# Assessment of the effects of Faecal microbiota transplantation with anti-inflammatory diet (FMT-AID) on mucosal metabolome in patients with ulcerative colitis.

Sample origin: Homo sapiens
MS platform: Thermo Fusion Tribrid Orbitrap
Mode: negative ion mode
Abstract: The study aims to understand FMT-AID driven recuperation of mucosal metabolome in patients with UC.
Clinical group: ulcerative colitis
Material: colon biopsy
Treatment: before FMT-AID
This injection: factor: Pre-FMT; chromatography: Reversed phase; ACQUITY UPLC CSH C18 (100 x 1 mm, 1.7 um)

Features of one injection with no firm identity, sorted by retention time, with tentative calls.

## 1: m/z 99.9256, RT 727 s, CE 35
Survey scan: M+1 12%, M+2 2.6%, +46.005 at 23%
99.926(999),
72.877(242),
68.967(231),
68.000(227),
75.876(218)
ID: Likely inorganic or metal-containing ion. (p = 0.65)

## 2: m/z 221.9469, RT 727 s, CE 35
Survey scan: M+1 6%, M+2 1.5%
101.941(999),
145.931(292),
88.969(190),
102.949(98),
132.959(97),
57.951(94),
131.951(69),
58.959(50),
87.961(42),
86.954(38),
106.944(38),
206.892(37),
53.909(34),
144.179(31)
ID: Likely inorganic or metal-containing ion. (p = 0.80)

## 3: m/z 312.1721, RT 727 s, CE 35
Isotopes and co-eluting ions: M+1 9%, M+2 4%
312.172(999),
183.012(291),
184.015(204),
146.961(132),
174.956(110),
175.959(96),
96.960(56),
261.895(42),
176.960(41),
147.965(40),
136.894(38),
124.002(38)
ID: Ion formula C17H27O3S-; adduct and structure open. What was isolated is the M+1 isotope of that ion.
